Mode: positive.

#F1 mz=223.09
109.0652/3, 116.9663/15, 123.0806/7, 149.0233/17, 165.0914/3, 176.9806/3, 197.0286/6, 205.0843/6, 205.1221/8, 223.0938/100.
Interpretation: Fragments with one fitting formula: 123.0806 C8H11O+, 109.0652 C7H9O+. Formula: undetermined. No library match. Eluted at 1.0 min.

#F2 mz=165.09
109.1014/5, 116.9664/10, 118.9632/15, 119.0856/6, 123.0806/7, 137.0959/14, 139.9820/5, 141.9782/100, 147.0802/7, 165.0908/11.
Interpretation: Fragments with one fitting formula: 123.0806 C8H11O+, 119.0856 C9H11+. Formula: undetermined. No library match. Eluted at 0.7 min.

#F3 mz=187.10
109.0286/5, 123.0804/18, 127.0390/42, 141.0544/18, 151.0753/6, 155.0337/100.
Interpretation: Formula: undetermined. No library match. Eluted at 0.8 min.

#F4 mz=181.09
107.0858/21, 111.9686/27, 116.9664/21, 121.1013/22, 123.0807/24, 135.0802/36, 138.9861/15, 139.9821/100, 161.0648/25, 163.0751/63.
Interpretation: Formula: undetermined. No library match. Eluted at 0.8 min.

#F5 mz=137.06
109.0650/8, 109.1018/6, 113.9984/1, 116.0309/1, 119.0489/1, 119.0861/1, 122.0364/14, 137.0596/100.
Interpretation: Fragments with one fitting formula: 109.0650 C7H9O+. Formula: undetermined. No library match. Eluted at 0.9 min.

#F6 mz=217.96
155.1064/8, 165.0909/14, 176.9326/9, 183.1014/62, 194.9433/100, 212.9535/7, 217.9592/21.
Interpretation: Reads as inorganic or metal-containing ion. This scan alone may not settle the call. Eluted at 0.7 min.

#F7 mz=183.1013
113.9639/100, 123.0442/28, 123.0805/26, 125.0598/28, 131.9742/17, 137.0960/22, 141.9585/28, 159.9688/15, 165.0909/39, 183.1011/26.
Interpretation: Fragments with one fitting formula: 125.0598 C7H9O2+, 123.0805 C8H11O+, 123.0442 C7H7O2+. Formula: undetermined. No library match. Eluted at 0.9 min.

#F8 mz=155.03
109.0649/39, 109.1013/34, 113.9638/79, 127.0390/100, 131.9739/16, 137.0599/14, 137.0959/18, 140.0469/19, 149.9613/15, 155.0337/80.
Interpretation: Formula: undetermined. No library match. Eluted at 0.9 min.

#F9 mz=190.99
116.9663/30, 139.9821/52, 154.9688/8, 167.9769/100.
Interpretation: Reads as inorganic or metal-containing ion. Eluted at 0.7 min.

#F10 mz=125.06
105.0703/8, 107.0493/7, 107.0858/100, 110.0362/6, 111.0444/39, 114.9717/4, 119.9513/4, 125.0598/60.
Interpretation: Fragments with one fitting formula: 111.0444 C6H7O2+, 107.0493 C7H7O+. Formula: undetermined. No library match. Eluted at 0.9 min.

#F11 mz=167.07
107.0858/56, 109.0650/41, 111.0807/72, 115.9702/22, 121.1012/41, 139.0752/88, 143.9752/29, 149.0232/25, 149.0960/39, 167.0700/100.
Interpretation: Fragments with one fitting formula: 111.0807 C7H11O+, 109.0650 C7H9O+, 107.0858 C8H11+. Formula: undetermined. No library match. Eluted at 0.9 min.

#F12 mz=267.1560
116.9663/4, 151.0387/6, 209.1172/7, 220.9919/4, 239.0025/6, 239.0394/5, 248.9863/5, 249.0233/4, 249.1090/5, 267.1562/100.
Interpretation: Formula: undetermined. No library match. Eluted at 1.0 min.

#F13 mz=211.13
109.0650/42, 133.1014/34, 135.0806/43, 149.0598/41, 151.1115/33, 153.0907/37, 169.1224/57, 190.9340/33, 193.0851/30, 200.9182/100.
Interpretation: Fragments with one fitting formula: 169.1224 C10H17O2+, 135.0806 C9H11O+. Formula: undetermined. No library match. Eluted at 0.9 min.

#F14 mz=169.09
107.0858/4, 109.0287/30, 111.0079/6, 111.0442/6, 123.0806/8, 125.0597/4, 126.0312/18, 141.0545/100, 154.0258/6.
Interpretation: Formula: undetermined. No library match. Eluted at 0.7 min.

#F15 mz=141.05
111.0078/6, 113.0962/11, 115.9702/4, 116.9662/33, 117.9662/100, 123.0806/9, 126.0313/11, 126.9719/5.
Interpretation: Formula: undetermined. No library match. Eluted at 0.9 min.

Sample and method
MS platform: qExactive
Run type: blank
Method: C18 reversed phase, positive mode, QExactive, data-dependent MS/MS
Data set: Fermentation Festival Samples GNPS
